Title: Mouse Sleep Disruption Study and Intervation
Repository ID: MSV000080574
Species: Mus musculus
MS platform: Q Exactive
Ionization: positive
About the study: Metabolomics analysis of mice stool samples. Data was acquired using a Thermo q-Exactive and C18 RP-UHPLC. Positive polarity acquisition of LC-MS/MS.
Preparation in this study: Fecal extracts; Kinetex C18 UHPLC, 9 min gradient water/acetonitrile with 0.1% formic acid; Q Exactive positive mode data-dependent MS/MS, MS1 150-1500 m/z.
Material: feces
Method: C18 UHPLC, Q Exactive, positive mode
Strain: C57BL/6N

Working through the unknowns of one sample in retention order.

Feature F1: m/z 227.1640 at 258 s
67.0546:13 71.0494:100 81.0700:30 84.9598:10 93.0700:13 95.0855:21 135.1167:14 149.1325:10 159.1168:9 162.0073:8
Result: Tentatively the lipid FA 12:2;O methyl ester (C13H22O3, [M+H]+).
Fragment ions: 159.1168 = C12H15+ (CH8O3 lost); 149.1325 = C11H17+ (C2H6O3 lost); 135.1167 = C10H15+ (C3H8O3 lost); 95.0855 = C7H11+; 93.0700 = C7H9+; 81.0700 = C6H9+; 71.0494 = C4H7O+; 67.0546 = C5H7+

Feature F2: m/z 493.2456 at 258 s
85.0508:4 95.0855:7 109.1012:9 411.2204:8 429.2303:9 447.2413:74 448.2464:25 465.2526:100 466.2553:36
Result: Losses from the precursor: CO to 465.2526, CH2O2 to 447.2413. Small ions: 109.1012 C8H13+, 95.0855 C7H11+. No confident formula. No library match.

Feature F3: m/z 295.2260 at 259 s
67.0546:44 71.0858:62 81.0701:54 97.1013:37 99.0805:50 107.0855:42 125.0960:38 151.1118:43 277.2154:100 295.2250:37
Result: Tentatively the lipid FA 18:3;O (C18H30O3, [M+H]+).
Fragment ions: 295.2250 = C18H31O3+ (precursor); 277.2154 = C18H29O2+ (H2O lost); 151.1118 = C10H15O+; 125.0960 = C8H13O+; 107.0855 = C8H11+; 99.0805 = C6H11O+; 97.1013 = C7H13+; 81.0701 = C6H9+; 71.0858 = C5H11+; 67.0546 = C5H7+

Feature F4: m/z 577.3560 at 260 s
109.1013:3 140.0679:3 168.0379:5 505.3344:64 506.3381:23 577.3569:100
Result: Best ion formula, uncertain: C27H54NaO11+. This scan alone may not settle the call.
Candidates for C27H54O11 [M+Na]+, with the chance of each: CCCCCCCCOCCOCCOCCOCCOCCOCCOCCOCCOCCC(=O)O 32%; something else 68%
Fragment ions: 577.3569 = C27H54NaO11+ (precursor); 109.1013 = C8H13+

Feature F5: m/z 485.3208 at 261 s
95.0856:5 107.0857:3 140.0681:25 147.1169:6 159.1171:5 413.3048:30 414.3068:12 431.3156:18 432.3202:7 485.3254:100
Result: Small ions: 159.1171 C12H15+, 147.1169 C11H15+, 107.0857 C8H11+, 95.0856 C7H11+. No confident formula. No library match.

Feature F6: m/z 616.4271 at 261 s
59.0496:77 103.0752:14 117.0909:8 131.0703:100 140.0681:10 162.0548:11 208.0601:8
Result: Ion C29H62NO12+, likely [M+NH4]+ of C29H58O12; structure open.
Fragment ions: 208.0601 = C10H10NO4+; 162.0548 = C9H8NO2+; 131.0703 = C6H11O3+; 117.0909 = C6H13O2+; 103.0752 = C5H11O2+; 59.0496 = C3H7O+

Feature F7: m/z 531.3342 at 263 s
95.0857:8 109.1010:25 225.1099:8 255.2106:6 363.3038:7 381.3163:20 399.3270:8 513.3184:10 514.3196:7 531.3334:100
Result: Small ions: 109.1010 C8H13+, 95.0857 C7H11+. No confident formula. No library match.

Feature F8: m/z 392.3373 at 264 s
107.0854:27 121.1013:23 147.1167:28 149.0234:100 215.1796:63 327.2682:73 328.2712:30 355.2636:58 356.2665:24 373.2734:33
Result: Small ions: 147.1167 C11H15+, 121.1013 C9H13+, 107.0854 C8H11+. No confident formula. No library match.

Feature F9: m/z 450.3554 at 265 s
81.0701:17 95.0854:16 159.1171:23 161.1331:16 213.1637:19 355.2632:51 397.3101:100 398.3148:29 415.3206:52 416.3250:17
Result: Ion C27H48NO4+, likely [M+NH4]+ of C27H44O4; structure open. Class: Steroids and steroid derivatives.
Candidates for C27H44O4 [M+NH4]+, with the chance of each: 3beta,7alpha-Dihydroxy-5-cholestenoate, CC(CCCC(C)C1CCC2C3C(O)C=C4CC(O)CCC4(C)C3CCC12C)C(=O)O 17%; CC(CCCC(C)C1CCC2C3=CCC4CC(O)CCC4(C)C3CC(O)C21C)C(=O)O (in silico) 3%; something else 80%
Fragment ions: 415.3206 = C27H43O3+ (H2O + NH3 lost); 397.3101 = C27H41O2+ (2 H2O + NH3 lost); 355.2632 = C24H35O2+ (C3H13NO2 lost); 213.1637 = C16H21+; 161.1331 = C12H17+; 159.1171 = C12H15+; 95.0854 = C7H11+; 81.0701 = C6H9+

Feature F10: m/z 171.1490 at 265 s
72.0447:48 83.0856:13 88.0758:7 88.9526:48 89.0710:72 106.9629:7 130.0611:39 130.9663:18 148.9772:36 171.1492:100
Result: Ion C9H19N2O+, likely [M+H]+ of C9H18N2O; structure open.

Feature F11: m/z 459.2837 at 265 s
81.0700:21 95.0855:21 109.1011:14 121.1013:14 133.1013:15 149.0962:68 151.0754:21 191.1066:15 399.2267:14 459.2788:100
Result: Small ions: 133.1013 C10H13+, 121.1013 C9H13+, 109.1011 C8H13+, 95.0855 C7H11+, 81.0700 C6H9+. Ranked ion formulas (unconfirmed): C26H39N2O5+ (96% of fragment height). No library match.

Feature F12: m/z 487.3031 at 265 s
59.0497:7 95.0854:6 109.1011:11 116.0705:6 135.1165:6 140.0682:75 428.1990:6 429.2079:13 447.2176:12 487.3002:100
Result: Small ions: 135.1165 C10H15+, 116.0705 C5H10NO2+, 109.1011 C8H13+, 95.0854 C7H11+, 59.0497 C3H7O+. No confident formula. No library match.

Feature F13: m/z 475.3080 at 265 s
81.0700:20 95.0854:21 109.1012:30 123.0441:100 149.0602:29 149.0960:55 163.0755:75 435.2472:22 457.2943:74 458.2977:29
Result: Small ions: 109.1012 C8H13+, 95.0854 C7H11+, 81.0700 C6H9+. No confident formula. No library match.

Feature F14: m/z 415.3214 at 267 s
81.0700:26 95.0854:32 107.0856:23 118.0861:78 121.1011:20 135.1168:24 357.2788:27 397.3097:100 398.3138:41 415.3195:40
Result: [M+H-2H2O]+ of C27H46O5; probably trihydroxycholestanoic acid, CC(CCCC(C)C1CCC2C3C(O)CC4CC(O)CCC4(C)C3CC(O)C12C)C(=O)O or a near isomer. Class: Steroids and steroid derivatives.
Candidates for C27H46O5 [M+H-2H2O]+, with the chance of each: trihydroxycholestanoic acid, CC(CCCC(C)C1CCC2C3C(O)CC4CC(O)CCC4(C)C3CC(O)C12C)C(=O)O 20%; CC(CCCC(C)C1CC(O)C2C3C(O)CC4CC(O)CCC4(C)C3CCC12C)C(=O)O 6%; CCC1C(O)C2C(CC(O)C3(C)C(C(C)CC(C)C(=O)O)CCC23)C2(C)CCC(O)CC12 4%; something else 70%
Fragment ions: 415.3195 = C27H43O3+ (precursor); 397.3097 = C27H41O2+ (H2O lost); 357.2788 = C24H37O2+ (C3H6O lost); 135.1168 = C10H15+; 121.1011 = C9H13+; 107.0856 = C8H11+; 95.0854 = C7H11+; 81.0700 = C6H9+

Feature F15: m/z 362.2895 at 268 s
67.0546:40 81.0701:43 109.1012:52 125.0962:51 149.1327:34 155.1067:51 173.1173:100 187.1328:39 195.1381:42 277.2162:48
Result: Probably FA 19:1;O3, C19H36O5, as [M+NH4]+.
Fragment ions: 277.2162 = C18H29O2+ (CH11NO3 lost); 195.1381 = C12H19O2+; 187.1328 = C10H19O3+; 173.1173 = C9H17O3+; 155.1067 = C9H15O2+; 149.1327 = C11H17+; 125.0962 = C8H13O+; 109.1012 = C8H13+; 81.0701 = C6H9+; 67.0546 = C5H7+

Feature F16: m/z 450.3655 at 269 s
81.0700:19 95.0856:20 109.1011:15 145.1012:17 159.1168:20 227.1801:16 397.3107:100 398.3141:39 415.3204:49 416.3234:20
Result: Small ions: 159.1168 C12H15+, 145.1012 C11H13+, 109.1011 C8H13+, 95.0856 C7H11+, 81.0700 C6H9+. No confident formula. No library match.

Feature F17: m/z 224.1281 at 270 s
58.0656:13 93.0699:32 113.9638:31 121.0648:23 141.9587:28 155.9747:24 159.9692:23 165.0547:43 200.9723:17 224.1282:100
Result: Composition C12H18NO3+; not identified further.

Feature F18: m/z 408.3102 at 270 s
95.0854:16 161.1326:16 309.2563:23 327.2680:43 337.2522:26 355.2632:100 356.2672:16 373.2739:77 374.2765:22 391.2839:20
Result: [M+NH4]+ of C24H38O4; best candidate, uncertain: 12-Ketolithocholic acid, CC(CCC(=O)O)C1CCC2C3CCC4CC(O)CCC4(C)C3CC(=O)C12C. Class: Steroids and steroid derivatives.
Candidates for C24H38O4 [M+NH4]+, with the chance of each: 12-Ketolithocholic acid, CC(CCC(=O)O)C1CCC2C3CCC4CC(O)CCC4(C)C3CC(=O)C12C 56%; 7beta-Hydroxy-12-oxo-5beta-cholan-24-oic Acid, CC(CCC(=O)O)C1CCC2C3C(O)CC4CCCCC4(C)C3CC(=O)C12C 7%; 3a,7k-chenodeoxy-cholic-acid, CC(CCC(=O)O)C1CCC2C3C(=O)CC4CC(O)CCC4(C)C3CCC12C 6%; something else 31%
Fragment ions: 391.2839 = C24H39O4+ (NH3 lost); 373.2739 = C24H37O3+ (H2O + NH3 lost); 355.2632 = C24H35O2+ (2 H2O + NH3 lost); 337.2522 = C24H33O+ (H9NO3 lost); 327.2680 = C23H35O+ (CH7NO3 lost); 309.2563 = C23H33+ (CH9NO4 lost); 161.1326 = C12H17+; 95.0854 = C7H11+

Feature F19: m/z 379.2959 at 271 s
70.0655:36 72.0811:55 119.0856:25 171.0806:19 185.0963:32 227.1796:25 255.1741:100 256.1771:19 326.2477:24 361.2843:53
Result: Ion C22H39N2O3+, likely [M+H]+ of C22H38N2O3; structure open.
Fragment ions: 361.2843 = C22H37N2O2+ (H2O lost); 326.2477 = C22H32NO+ (2 H2O + NH3 lost); 185.0963 = C13H13O+; 171.0806 = C12H11O+; 119.0856 = C9H11+; 72.0811 = C4H10N+; 70.0655 = C4H8N+

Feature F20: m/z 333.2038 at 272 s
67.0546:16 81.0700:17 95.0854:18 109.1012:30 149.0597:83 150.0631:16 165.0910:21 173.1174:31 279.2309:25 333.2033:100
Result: Ion C18H30NaO4+, likely [M+Na]+ of C18H30O4; structure open.
Fragment ions: 333.2033 = C18H30NaO4+ (precursor); 173.1174 = C9H17O3+; 165.0910 = C10H13O2+; 149.0597 = C9H9O2+; 109.1012 = C8H13+; 95.0854 = C7H11+; 81.0700 = C6H9+; 67.0546 = C5H7+

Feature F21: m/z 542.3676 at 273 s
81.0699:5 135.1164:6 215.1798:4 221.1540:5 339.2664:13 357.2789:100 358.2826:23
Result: Ion C29H52NO8+, likely [M+NH4]+ of C29H48O8; structure open. Some main peaks are unassigned, so the spectrum may be mixed.

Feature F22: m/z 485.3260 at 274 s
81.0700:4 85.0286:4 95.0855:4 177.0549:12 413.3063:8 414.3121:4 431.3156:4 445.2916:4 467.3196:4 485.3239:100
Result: Best ion formula, uncertain: C30H45O5+. This scan alone may not settle the call.
Fragment ions: 485.3239 = C30H45O5+ (precursor); 445.2916 = C27H41O5+ (C3H4 lost); 431.3156 = C27H43O4+ (C3H2O lost); 414.3121 = C27H42O3+•; 413.3063 = C27H41O3+ (C3H4O2 lost); 177.0549 = C10H9O3+; 95.0855 = C7H11+; 85.0286 = C4H5O2+; 81.0700 = C6H9+

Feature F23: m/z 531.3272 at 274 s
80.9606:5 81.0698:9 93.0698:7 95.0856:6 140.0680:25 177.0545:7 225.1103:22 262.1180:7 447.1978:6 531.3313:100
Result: Small ions: 95.0856 C7H11+, 93.0698 C7H9+, 81.0698 C6H9+. No confident formula. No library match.

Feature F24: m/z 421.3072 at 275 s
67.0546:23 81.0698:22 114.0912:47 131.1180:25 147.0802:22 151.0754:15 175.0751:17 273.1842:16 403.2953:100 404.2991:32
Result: Ion C24H41N2O4+, likely [M+H]+ of C24H40N2O4; structure open.
Fragment ions: 403.2953 = C24H39N2O3+ (H2O lost); 273.1842 = C18H25O2+; 175.0751 = C11H11O2+; 151.0754 = C9H11O2+; 147.0802 = C10H11O+; 131.1180 = C6H15N2O+; 114.0912 = C6H12NO+; 81.0698 = C6H9+; 67.0546 = C5H7+

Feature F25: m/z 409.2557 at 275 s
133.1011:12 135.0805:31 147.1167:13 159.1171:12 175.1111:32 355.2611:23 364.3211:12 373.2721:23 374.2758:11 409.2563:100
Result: Small ions: 159.1171 C12H15+, 147.1167 C11H15+, 133.1011 C10H13+. No confident formula. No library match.

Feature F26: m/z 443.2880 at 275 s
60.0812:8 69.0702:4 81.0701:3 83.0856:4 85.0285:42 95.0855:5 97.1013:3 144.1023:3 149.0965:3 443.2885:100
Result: Ion C24H40N2NaO4+, likely [M+Na]+ of C24H40N2O4; structure open. Another ion of the same compound would help confirm this.
Fragment ions: 443.2885 = C24H40N2NaO4+ (precursor); 149.0965 = C10H13O+; 144.1023 = C7H14NO2+; 97.1013 = C7H13+; 95.0855 = C7H11+; 85.0285 = C4H5O2+; 83.0856 = C6H11+; 81.0701 = C6H9+; 69.0702 = C5H9+; 60.0812 = C3H10N+

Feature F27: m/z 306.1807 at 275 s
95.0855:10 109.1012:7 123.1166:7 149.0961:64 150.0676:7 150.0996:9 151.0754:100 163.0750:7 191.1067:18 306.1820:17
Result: Ranked ion formulas (unconfirmed): C16H24N3O3+ (93% of fragment height). The first would be C16H23N3O3 as [M+H]+. Under C16H24N3O3+: main product ions: 191.1067 C12H15O2+, 163.0750 C10H11O2+, 151.0754 C9H11O2+, 149.0961 C10H13O+, 123.1166 C9H15+, 109.1012 C8H13+, 95.0855 C7H11+. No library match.

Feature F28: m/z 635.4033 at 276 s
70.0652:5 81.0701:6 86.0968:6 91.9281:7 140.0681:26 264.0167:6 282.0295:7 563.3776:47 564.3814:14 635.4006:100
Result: Small ions: 86.0968 C5H12N+, 81.0701 C6H9+, 70.0652 C4H8N+. No confident formula. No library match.

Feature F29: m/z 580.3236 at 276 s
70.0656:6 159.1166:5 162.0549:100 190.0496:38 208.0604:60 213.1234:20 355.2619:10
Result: Best ion formula, uncertain: C29H51KNO8+. Another ion of the same compound would help confirm this.
Fragment ions: 355.2619 = C19H40KO3+; 208.0604 = C10H10NO4+; 190.0496 = C10H8NO3+; 162.0549 = C9H8NO2+; 159.1166 = C12H15+; 70.0656 = C4H8N+

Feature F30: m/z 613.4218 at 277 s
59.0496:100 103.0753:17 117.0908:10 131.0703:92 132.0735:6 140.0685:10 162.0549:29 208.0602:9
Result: Best ion formula, uncertain: C29H61N2O11+. Another ion of the same compound would help confirm this.
Fragment ions: 208.0602 = C10H10NO4+; 162.0549 = C9H8NO2+; 131.0703 = C6H11O3+; 117.0908 = C6H13O2+; 103.0753 = C5H11O2+; 59.0496 = C3H7O+
